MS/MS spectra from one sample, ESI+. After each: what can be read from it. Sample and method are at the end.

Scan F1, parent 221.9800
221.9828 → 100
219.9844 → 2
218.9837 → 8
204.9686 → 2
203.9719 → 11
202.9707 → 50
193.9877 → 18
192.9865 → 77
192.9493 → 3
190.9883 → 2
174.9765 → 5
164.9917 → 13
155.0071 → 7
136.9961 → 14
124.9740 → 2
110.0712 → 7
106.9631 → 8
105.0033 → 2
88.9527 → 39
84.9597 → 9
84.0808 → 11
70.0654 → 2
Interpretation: Reads as inorganic or metal-containing ion. RT 13 s.

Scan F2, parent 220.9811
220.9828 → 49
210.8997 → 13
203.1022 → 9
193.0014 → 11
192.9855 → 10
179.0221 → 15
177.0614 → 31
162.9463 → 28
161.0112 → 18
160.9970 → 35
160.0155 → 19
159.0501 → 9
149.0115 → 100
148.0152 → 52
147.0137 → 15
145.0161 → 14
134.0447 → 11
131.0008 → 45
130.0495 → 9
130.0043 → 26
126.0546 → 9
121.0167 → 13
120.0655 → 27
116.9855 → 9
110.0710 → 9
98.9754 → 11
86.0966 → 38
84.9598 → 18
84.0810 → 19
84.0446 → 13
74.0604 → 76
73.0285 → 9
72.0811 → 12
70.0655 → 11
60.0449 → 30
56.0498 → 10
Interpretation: Losses from the precursor: CO to 192.9855. RT 15 s.

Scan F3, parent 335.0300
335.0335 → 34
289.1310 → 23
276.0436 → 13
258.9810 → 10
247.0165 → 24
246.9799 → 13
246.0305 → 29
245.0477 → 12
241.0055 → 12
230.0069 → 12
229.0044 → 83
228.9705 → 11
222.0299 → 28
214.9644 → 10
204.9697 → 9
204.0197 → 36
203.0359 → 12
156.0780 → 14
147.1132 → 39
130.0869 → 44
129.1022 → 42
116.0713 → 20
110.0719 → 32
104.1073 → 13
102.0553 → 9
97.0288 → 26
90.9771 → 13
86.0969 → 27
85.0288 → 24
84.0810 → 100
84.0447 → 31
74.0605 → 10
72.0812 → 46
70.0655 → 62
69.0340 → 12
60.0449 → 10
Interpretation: By mass alone: 130.0869 C6H12NO2+, 129.1022 C6H13N2O+, 116.0713 C5H10NO2+, 104.1073 C5H14NO+, 102.0553 C4H8NO2+, 97.0288 C5H5O2+, 86.0969 C5H12N+, 85.0288 C4H5O2+, 84.0810 C5H10N+, 84.0447 C4H6NO+, 74.0605 C3H8NO+, 72.0812 C4H10N+, 70.0655 C4H8N+, 69.0340 C4H5O+, 60.0449 C2H6NO+. Commonly read as 86.0969 (leucine or isoleucine immonium), 84.0810 (lysine or pipecolate immonium), 84.0447 (glutamate or glutamine fragment), though other structures fit. RT 15 s.

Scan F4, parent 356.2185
356.2203 → 73 [C17H30N3O5+ precursor]
311.1970 → 21 [C16H27N2O4+ loss of CH3NO]
253.1170 → 3
251.1508 → 11
244.1676 → 3
239.1133 → 3
237.1352 → 2
227.1383 → 14
223.1554 → 15
209.1041 → 3
189.0873 → 2
179.1184 → 4
178.1342 → 9 [C10H16N3+ loss of C7H14O5]
173.1285 → 9 [C8H17N2O2+ loss of C9H13NO3]
157.0799 → 2
156.0769 → 35 [C6H10N3O2+]
147.1129 → 8 [C6H15N2O2+]
138.0662 → 8 [C6H8N3O+]
138.0561 → 2
130.0865 → 18 [C6H12NO2+]
129.1025 → 4
128.0701 → 3
126.0547 → 3
122.0716 → 2
116.0710 → 3
112.0505 → 3
110.0714 → 100 [C5H8N3+]
102.0547 → 2
97.0287 → 3
91.9267 → 2
86.0966 → 13 [C5H12N+]
84.0808 → 32 [C5H10N+]
84.0446 → 8 [C4H6NO+]
83.0605 → 3
72.0809 → 3
70.0656 → 18 [C4H8N+]
Interpretation: Ion formula probably C17H30N3O5+. Another ion of the same compound would help confirm this. RT 20 s.

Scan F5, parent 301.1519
301.1500 → 51 [C12H21N4O5+ precursor]
283.1370 → 21
282.1336 → 54 [C12H18N4O4+•]
256.1301 → 5 [C11H18N3O4+ loss of CH3NO]
240.9962 → 9
228.9788 → 14
216.9964 → 12
215.1027 → 5 [C9H15N2O4+ loss of C3H6N2O]
199.9871 → 6
198.9857 → 85
186.9685 → 5
185.0924 → 12 [C8H13N2O3+ loss of C4H8N2O2]
180.9746 → 10
169.0976 → 5 [C8H13N2O2+ loss of C4H8N2O3]
156.0772 → 15 [C6H10N3O2+ loss of C6H11NO3]
155.0813 → 11 [C7H11N2O2+ loss of C5H10N2O3]
152.0709 → 5 [C8H10NO2+ loss of C4H11N3O3]
151.0952 → 12
150.0918 → 82 [C9H12NO+ loss of C3H9N3O4]
147.1127 → 5 [C6H15N2O2+ loss of C6H6N2O3]
130.0865 → 15 [C6H12NO2+ loss of C6H9N3O3]
129.1023 → 15 [C6H13N2O+ loss of C6H8N2O4]
128.0709 → 10 [C6H10NO2+ loss of C6H11N3O3]
127.0869 → 17 [C6H11N2O+ loss of C6H10N2O4]
126.0550 → 4 [C6H8NO2+ loss of C6H13N3O3]
122.0679 → 19
121.0649 → 100 [C8H9O+ loss of C4H12N4O4]
116.0709 → 18 [C5H10NO2+ loss of C7H11N3O3]
112.0870 → 5 [C5H10N3+ loss of C7H11NO5]
110.0714 → 29 [C5H8N3+ loss of C7H13NO5]
86.0967 → 15 [C5H12N+]
84.0810 → 39 [C5H10N+]
84.0446 → 11 [C4H6NO+]
81.0337 → 6 [C5H5O+]
72.0811 → 19 [C4H10N+]
70.0655 → 90 [C4H8N+]
Interpretation: Ion C12H21N4O5+, likely [M+H]+ of C12H20N4O5; structure open. This scan alone may not settle the call. RT 20 s.

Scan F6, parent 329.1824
329.1809 → 4 [C14H25N4O5+ precursor]
311.1599 → 11
267.1342 → 3
230.1135 → 4
225.1236 → 5 [C11H17N2O3+ loss of C3H8N2O2]
215.1396 → 4
214.1190 → 47 [C9H16N3O3+ loss of C5H9NO2]
213.0876 → 13 [C9H13N2O4+ loss of C5H12N2O]
197.0916 → 20 [C9H13N2O3+ loss of C5H12N2O2]
196.1455 → 3
196.0612 → 20 [C9H10NO4+ loss of C5H15N3O]
195.0769 → 5 [C9H11N2O3+ loss of C5H14N2O2]
186.1243 → 5 [C8H16N3O2+ loss of C6H9NO3]
185.0939 → 4
178.9525 → 3
175.1191 → 5 [C6H15N4O2+ loss of C8H10O3]
171.0764 → 5 [C7H11N2O3+ loss of C7H14N2O2]
169.0983 → 20 [C8H13N2O2+ loss of C6H12N2O3]
156.0771 → 7 [C6H10N3O2+ loss of C8H15NO3]
155.0811 → 3
147.1133 → 4
136.0618 → 15
130.0864 → 13 [C6H12NO2+ loss of C8H13N3O3]
129.1024 → 13 [C6H13N2O+]
129.0659 → 3
127.0867 → 5 [C6H11N2O+]
116.0708 → 63 [C5H10NO2+]
110.0716 → 21 [C5H8N3+]
101.0708 → 4
88.0397 → 4
87.0553 → 6 [C3H7N2O+]
86.0967 → 20 [C5H12N+]
84.0810 → 45 [C5H10N+]
84.0447 → 11 [C4H6NO+]
72.0812 → 100 [C4H10N+]
70.0655 → 50 [C4H8N+]
Interpretation: Tentatively Val-Asn-Pro, CC(C)C(N)C(=O)NC(CC(N)=O)C(=O)N1CCCC1C(=O)O or a related isomer (C14H24N4O5, [M+H]+). RT 25 s.
Ranked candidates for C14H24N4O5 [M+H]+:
  0.63 Val-Asn-Pro, CC(C)C(N)C(=O)NC(CC(N)=O)C(=O)N1CCCC1C(=O)O
  0.37 none of these

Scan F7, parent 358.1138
244.1643 → 5
238.0722 → 14 [C11H12NO5+ loss of C4H8O4]
229.1568 → 3
220.0616 → 5 [C11H10NO4+ loss of C4H10O5]
211.1447 → 4
197.1289 → 4
196.0610 → 19 [C9H10NO4+ loss of C6H10O5]
185.1650 → 5
183.1496 → 16
182.0450 → 18 [C8H8NO4+ loss of C7H12O5]
179.0340 → 100 [C9H7O4+ loss of C6H13NO5]
178.0505 → 33 [C9H8NO3+ loss of C6H12O6]
152.0708 → 4 [C8H10NO2+]
151.0394 → 45 [C8H7O3+]
150.0552 → 23 [C8H8NO2+]
147.1130 → 15
147.0767 → 14
136.0393 → 5 [C7H6NO2+]
134.0604 → 14 [C8H8NO+]
132.0450 → 6 [C8H6NO+]
130.0866 → 15 [C6H12NO2+]
130.0503 → 6 [C5H8NO3+]
129.1023 → 21
122.0603 → 5 [C7H8NO+]
116.0709 → 3
110.0715 → 13
107.0492 → 4
106.0653 → 3
86.0966 → 46 [C5H12N+]
84.0810 → 40 [C5H10N+]
84.0446 → 12 [C4H6NO+]
79.0546 → 5 [C6H7+]
72.0811 → 18 [C4H10N+]
70.0655 → 57 [C4H8N+]
69.0701 → 4
60.0449 → 11 [C2H6NO+]
Interpretation: Ion formula probably C15H20NO9+. This scan alone may not settle the call. RT 26 s.

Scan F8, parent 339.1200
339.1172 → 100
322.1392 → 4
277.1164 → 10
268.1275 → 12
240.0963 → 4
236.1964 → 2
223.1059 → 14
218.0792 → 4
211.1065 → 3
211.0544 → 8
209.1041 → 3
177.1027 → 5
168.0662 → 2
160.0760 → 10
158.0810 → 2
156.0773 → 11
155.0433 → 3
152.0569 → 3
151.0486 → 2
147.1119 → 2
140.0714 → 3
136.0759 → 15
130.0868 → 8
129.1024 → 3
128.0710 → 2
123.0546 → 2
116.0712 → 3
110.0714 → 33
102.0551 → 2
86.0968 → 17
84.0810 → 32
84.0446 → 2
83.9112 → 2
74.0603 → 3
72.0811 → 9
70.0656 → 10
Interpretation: By mass alone: 168.0662 C8H10NO3+, 140.0714 C7H10NO2+, 136.0759 C8H10NO+, 130.0868 C6H12NO2+, 129.1024 C6H13N2O+, 128.0710 C6H10NO2+, 116.0712 C5H10NO2+, 110.0714 C5H8N3+, 102.0551 C4H8NO2+, 86.0968 C5H12N+, 84.0810 C5H10N+, 84.0446 C4H6NO+, 74.0603 C3H8NO+, 72.0811 C4H10N+, 70.0656 C4H8N+. Commonly read as 136.0759 (tyrosine immonium), 110.0714 (histidine immonium), 86.0968 (leucine or isoleucine immonium), though other structures fit. Tentative formulas, best first: C16H15N6O3+ (87% of fragment height). RT 27 s.

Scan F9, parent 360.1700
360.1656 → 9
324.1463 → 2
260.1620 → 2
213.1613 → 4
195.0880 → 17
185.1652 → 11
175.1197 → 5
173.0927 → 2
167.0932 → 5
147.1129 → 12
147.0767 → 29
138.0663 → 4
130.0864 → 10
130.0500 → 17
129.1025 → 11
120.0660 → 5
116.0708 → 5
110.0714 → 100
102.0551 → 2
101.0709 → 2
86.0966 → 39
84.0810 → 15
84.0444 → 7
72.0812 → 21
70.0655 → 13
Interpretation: By mass alone: 167.0932 C7H11N4O+, 147.1129 C6H15N2O2+, 147.0767 C5H11N2O3+, 130.0864 C6H12NO2+, 130.0500 C5H8NO3+, 129.1025 C6H13N2O+, 110.0714 C5H8N3+, 86.0966 C5H12N+, 84.0810 C5H10N+, 84.0444 C4H6NO+, 72.0812 C4H10N+, 70.0655 C4H8N+. Commonly read as 110.0714 (histidine immonium), 86.0966 (leucine or isoleucine immonium), though other structures fit. Tentative formulas, best first: C14H26N5O4S+ (97% of fragment height). RT 29 s.

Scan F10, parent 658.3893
438.2067 → 7 [C13H28N9O8+]
328.1628 → 42
311.1330 → 8
229.0938 → 100 [C8H13N4O4+]
212.0667 → 30 [C8H10N3O4+]
201.0982 → 6 [C7H13N4O3+]
199.9103 → 6
195.0405 → 7 [C8H7N2O4+]
184.0720 → 26 [C7H10N3O3+]
147.1134 → 12 [C6H15N2O2+]
129.1027 → 11 [C6H13N2O+]
87.0553 → 9 [C3H7N2O+]
86.0969 → 10 [C5H12N+]
84.0809 → 8 [C5H10N+]
72.0812 → 23 [C4H10N+]
70.0655 → 9 [C4H8N+]
64.0399 → 5 [CH6NO2+]
Interpretation: Ion C28H52N9O9+, likely [M+H]+ of C28H51N9O9; structure open. Likely class: Polypeptides. This scan alone may not settle the call. RT 29 s.

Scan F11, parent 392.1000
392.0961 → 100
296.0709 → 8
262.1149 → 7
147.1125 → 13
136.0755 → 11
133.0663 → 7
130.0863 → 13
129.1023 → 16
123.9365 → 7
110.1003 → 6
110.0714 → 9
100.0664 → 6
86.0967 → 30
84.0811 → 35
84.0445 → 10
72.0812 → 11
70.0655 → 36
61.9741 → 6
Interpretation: By mass alone: 147.1125 C6H15N2O2+, 130.0863 C6H12NO2+, 129.1023 C6H13N2O+, 110.0714 C5H8N3+, 86.0967 C5H12N+, 84.0811 C5H10N+, 84.0445 C4H6NO+, 72.0812 C4H10N+, 70.0655 C4H8N+. Commonly read as 110.0714 (histidine immonium), 86.0967 (leucine or isoleucine immonium), 84.0811 (lysine or pipecolate immonium), though other structures fit. RT 35 s.

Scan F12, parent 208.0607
203.9383 → 6
202.9406 → 11
190.0505 → 2
185.9270 → 2
172.9301 → 2
163.0588 → 4
162.0552 → 100 [C9H8NO2+ loss of CH2O2]
149.0599 → 9 [C9H9O2+ loss of CHNO2]
131.0493 → 19 [C9H7O+ loss of CH3NO3]
107.0494 → 8 [C7H7O+ loss of C3H3NO3]
103.0544 → 6 [C8H7+ loss of C2H3NO4]
84.0809 → 6
60.0813 → 5
Interpretation: Ion formula probably C10H10NO4+. RT 38 s.

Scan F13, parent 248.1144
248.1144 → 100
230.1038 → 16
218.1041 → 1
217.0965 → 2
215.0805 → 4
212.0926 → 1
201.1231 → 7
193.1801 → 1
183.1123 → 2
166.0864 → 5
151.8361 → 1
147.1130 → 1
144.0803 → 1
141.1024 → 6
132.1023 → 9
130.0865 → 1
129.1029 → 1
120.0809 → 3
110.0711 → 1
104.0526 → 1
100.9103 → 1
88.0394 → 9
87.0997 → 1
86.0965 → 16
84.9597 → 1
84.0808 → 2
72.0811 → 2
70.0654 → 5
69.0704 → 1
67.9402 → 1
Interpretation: Tentatively Methionylproline, CSCCC(N)C(=O)N1CCCC1C(=O)O or a related isomer (C10H18N2O3S, [M+H]+). Likely class: Carboxylic acids and derivatives. What was isolated is the M+1 isotope of that ion. RT 39 s.

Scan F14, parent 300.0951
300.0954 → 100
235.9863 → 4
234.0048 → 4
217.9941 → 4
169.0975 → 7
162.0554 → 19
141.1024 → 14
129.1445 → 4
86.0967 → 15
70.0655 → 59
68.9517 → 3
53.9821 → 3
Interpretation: By mass alone: 169.0975 C8H13N2O2+, 141.1024 C7H13N2O+, 86.0967 C5H12N+, 70.0655 C4H8N+. Commonly read as 86.0967 (leucine or isoleucine immonium), 70.0655 (proline immonium), though other structures fit. Tentative formulas, best first: C10H14N5O6+ (66% of fragment height). RT 90 s.

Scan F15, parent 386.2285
386.2299 → 100 [C18H32N3O6+ precursor]
350.6859 → 8
340.2249 → 32 [C17H30N3O4+ loss of CH2O2]
130.0883 → 5
110.0715 → 47 [C5H8N3+]
84.0810 → 8 [C5H10N+]
58.9138 → 4
Interpretation: Ion formula probably C18H32N3O6+. Likely class: Carboxylic acids and derivatives. This scan alone may not settle the call. RT 90 s.

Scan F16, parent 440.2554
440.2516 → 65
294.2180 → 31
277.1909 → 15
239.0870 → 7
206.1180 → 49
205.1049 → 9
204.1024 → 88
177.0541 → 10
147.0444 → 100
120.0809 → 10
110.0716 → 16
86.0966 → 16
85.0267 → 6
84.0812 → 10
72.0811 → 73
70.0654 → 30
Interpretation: By mass alone: 120.0809 C8H10N+, 110.0716 C5H8N3+, 86.0966 C5H12N+, 84.0812 C5H10N+, 72.0811 C4H10N+, 70.0654 C4H8N+. Commonly read as 110.0716 (histidine immonium), 86.0966 (leucine or isoleucine immonium), 70.0654 (proline immonium), though other structures fit. Tentative formulas, best first: C25H34N3O4+ (93% of fragment height). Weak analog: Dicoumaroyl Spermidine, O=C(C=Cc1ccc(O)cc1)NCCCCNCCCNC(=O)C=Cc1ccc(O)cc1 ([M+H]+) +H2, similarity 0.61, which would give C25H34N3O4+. RT 127 s.

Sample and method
Sample origin: Mus musculus
Mass spectrometer: Q Exactive
Sample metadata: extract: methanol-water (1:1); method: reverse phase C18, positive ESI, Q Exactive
Title: ABX 3D Mouse Plates 1-16
Keywords: 3DMouse
MassIVE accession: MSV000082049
